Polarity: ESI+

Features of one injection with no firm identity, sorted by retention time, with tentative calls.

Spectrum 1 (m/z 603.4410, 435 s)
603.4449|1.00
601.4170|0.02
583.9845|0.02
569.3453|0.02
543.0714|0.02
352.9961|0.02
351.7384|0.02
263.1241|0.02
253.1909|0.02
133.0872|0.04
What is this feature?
Best ion formula, uncertain: C31H64NaO9+. Another ion of the same compound would help confirm this.

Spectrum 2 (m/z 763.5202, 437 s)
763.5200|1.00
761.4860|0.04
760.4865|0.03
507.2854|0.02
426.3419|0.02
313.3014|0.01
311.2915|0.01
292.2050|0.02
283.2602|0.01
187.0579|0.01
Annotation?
Best ion formula, uncertain: C38H76NaO13+. Another ion of the same compound would help confirm this.

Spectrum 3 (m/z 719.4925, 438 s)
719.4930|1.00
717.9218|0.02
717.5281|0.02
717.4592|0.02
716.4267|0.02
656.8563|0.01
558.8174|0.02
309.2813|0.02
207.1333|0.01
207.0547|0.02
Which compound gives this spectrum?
Best ion formula, uncertain: C36H72NaO12+. A better scan would help confirm this.

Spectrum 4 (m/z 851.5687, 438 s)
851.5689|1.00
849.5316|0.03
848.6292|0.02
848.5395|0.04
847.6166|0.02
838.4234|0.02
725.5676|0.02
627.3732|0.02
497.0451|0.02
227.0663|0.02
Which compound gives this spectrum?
Best ion formula, uncertain: C42H84NaO15+. Another ion of the same compound would help confirm this.

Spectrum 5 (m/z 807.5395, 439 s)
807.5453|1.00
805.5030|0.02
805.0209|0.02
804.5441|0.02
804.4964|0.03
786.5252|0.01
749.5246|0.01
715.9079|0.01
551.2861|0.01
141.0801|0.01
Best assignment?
Best ion formula, uncertain: C40H80NaO14+. Another ion of the same compound would help confirm this.

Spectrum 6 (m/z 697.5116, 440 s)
694.4222|0.09
669.7195|0.06
634.4949|0.07
415.3354|0.06
295.0782|0.05
284.2637|0.13
283.2615|1.00 <C18H35O2+>
201.1161|0.05
173.0557|0.05
133.0832|0.07
What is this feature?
Best ion formula, uncertain: C36H73O12+. Another ion of the same compound would help confirm this.

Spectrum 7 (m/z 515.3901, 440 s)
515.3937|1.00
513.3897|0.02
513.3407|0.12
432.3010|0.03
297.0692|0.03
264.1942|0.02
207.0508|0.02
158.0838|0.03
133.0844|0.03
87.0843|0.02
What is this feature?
Best ion formula, uncertain: C27H56NaO7+. A better scan would help confirm this.

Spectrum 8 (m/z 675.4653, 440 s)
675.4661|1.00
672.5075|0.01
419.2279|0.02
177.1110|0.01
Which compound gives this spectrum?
Best ion formula, uncertain: C34H68NaO11+. A better scan would help confirm this.

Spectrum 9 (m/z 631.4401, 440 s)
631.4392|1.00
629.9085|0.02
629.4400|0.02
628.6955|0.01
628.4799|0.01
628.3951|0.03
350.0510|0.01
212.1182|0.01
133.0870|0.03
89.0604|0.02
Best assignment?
Best ion formula, uncertain: C32H64NaO10+. A better scan would help confirm this.

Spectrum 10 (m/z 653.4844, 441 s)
653.4921|0.10
284.2625|0.13
283.2638|1.00 <C18H35O2+>
133.0833|0.09
87.0433|0.06 <C4H7O2+>
Best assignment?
Best ion formula, uncertain: C34H69O11+. A better scan would help confirm this.

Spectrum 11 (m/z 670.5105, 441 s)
670.5139|0.47 <precursor>
668.4421|0.11
667.4119|0.19
654.4902|0.12
311.2905|0.15
284.2675|0.14
283.2630|1.00 <C18H35O2+>
215.1281|0.17 <C11H19O4+>
177.1090|0.09
133.0846|0.09
Identity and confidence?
Tentatively CCCCCCCCCCCCCCCC(=O)OCCOCCOCCOCCOCCOCCOCCOCCOCCO or a related isomer (C34H68O11, [M+NH4]+). Likely class: Fatty Acyls. A better scan would help confirm this.
Structure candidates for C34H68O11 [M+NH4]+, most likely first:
  CCCCCCCCCCCCCCCC(=O)OCCOCCOCCOCCOCCOCCOCCOCCOCCO, p=0.65
  not listed, p=0.35

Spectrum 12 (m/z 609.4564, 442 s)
609.4612|0.15 <precursor>
607.3953|0.07
606.8987|0.06
606.4509|0.04
285.2701|0.05
284.2693|0.23
283.2629|1.00 <C18H35O2+>
89.0578|0.05
Identity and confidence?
Best ion formula, uncertain: C32H65O10+. A better scan would help confirm this.
Structure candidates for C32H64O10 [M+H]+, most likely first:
  CCCCCCCCCCCCCCCC(=O)OCCOCCOCCOCCOCCOCCOCCOCCO, p=0.15
  not listed, p=0.85

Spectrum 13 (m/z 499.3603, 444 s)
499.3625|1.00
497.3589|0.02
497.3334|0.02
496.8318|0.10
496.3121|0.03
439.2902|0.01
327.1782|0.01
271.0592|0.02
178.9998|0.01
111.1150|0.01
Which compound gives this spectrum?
Composition C26H52NaO7+; not identified further. Another ion of the same compound would help confirm this.

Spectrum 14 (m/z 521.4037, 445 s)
519.8616|0.04
519.3484|0.05
518.8525|0.06
518.3409|0.09
284.2701|0.27
283.2614|1.00 <C18H35O2+>
What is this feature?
Tentatively CCCCCCCCCCCCCCCC(=O)OCCOCCOCCOCCOCCOCCO or a related isomer (C28H56O8, [M+H]+). Likely class: Fatty Acyls.
Structure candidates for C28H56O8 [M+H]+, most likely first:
  CCCCCCCCCCCCCCCC(=O)OCCOCCOCCOCCOCCOCCO, p=0.65
  not listed, p=0.35

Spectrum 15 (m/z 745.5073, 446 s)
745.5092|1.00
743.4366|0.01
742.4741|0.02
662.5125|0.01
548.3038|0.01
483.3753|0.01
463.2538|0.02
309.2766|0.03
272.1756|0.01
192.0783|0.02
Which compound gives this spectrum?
Best ion formula, uncertain: C38H74NaO12+. A better scan would help confirm this.

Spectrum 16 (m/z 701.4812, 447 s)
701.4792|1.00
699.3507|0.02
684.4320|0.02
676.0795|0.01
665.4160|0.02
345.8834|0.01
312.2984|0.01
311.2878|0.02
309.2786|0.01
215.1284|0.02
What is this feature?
Best ion formula, uncertain: C36H70NaO11+. A better scan would help confirm this.

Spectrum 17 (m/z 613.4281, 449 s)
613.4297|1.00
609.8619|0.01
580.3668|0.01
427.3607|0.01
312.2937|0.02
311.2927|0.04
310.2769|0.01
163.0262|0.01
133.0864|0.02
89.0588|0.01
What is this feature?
Composition C32H62NaO9+; not identified further. A better scan would help confirm this.

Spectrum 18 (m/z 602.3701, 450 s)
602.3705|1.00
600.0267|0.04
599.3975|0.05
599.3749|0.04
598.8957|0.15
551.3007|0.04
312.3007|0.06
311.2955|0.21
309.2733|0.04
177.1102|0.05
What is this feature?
Unknown.

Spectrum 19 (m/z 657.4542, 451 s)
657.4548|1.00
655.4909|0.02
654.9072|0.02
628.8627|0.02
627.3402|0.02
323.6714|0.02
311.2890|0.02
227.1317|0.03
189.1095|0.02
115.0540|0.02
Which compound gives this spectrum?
Composition C34H66NaO10+; not identified further. A better scan would help confirm this.

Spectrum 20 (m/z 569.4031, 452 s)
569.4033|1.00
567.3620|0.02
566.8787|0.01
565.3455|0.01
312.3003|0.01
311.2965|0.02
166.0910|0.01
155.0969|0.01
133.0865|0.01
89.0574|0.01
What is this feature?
Best ion formula, uncertain: C30H58NaO8+. A better scan would help confirm this.

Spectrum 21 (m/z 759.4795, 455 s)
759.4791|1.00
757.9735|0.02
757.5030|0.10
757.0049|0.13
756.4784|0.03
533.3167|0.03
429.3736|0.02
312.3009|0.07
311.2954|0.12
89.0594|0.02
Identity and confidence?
Low-mass fragments fit 89.0594 C4H9O2+. Commonly read as 89.0594 (polyethylene glycol unit), though other structures fit.

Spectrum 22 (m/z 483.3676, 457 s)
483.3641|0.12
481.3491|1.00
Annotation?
Best ion formula, uncertain: C28H51O6+. A better scan would help confirm this.

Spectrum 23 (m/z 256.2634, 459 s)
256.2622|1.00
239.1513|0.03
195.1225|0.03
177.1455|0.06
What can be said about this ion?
Best ion formula, uncertain: C16H34NO+.

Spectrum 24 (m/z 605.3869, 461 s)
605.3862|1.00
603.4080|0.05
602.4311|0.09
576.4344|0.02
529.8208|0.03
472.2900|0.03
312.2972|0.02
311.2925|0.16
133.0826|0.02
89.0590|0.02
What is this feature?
Low-mass fragments fit 89.0590 C4H9O2+.

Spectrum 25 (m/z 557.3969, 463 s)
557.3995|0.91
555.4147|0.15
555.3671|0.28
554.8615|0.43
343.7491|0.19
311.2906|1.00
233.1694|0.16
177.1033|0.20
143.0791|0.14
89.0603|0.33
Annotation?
Low-mass fragments fit 89.0603 C4H9O2+. Commonly read as 89.0603 (polyethylene glycol unit), though other structures fit.

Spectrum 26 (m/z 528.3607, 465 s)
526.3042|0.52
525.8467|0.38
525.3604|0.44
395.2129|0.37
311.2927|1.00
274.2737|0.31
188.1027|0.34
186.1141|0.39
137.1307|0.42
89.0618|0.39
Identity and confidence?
Unknown.

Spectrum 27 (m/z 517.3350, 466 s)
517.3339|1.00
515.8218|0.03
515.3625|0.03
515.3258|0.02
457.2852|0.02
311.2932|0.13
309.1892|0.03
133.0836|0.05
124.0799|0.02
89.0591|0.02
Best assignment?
Best ion formula, uncertain: C27H49O9+. A better scan would help confirm this.

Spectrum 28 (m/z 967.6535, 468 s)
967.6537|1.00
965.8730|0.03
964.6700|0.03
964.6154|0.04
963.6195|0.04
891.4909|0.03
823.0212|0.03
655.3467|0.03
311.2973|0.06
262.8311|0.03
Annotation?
Best ion formula, uncertain: C48H96NaO17+. Another ion of the same compound would help confirm this.

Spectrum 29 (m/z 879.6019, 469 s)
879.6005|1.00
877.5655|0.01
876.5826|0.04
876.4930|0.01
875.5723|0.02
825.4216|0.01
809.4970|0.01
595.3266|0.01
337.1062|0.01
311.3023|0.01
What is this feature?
Best ion formula, uncertain: C44H88NaO15+. Another ion of the same compound would help confirm this.

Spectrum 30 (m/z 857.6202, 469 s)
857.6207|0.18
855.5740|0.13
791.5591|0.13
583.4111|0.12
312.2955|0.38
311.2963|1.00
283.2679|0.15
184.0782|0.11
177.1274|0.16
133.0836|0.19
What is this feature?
Best ion formula, uncertain: C44H89O15+. A better scan would help confirm this. Some main peaks are unassigned, so the spectrum may be mixed.

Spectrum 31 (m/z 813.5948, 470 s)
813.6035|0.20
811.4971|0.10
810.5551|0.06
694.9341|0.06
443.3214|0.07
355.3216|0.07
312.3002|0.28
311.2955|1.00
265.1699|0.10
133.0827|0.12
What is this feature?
Best ion formula, uncertain: C42H85O14+. A better scan would help confirm this.

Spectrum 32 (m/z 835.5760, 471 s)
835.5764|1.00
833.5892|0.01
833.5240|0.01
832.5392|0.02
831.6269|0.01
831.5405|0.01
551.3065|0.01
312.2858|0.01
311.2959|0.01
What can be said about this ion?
Composition C42H84NaO14+; not identified further. Another ion of the same compound would help confirm this.

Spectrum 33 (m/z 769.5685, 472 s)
769.5734|0.14 <precursor>
767.4961|0.07
767.0093|0.05
538.6877|0.04
355.3173|0.06
312.2966|0.18
311.2935|1.00 <C20H39O2+>
221.1447|0.05
99.1081|0.05
89.0641|0.05
What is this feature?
C40H81O13+; most likely C40H80O13 as [M+H]+. No structure assigned. A better scan would help confirm this.
Structure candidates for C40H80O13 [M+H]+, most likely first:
  CCCCCCCCCCCCCCCCCC(=O)OCCOCCOCCOCCOCCOCCOCCOCCOCCOCCOCCO, p=0.38
  not listed, p=0.62

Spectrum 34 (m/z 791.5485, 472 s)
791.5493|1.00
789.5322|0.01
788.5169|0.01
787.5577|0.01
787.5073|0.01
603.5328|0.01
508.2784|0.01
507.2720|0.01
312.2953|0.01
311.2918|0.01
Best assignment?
Best ion formula, uncertain: C40H80NaO13+.
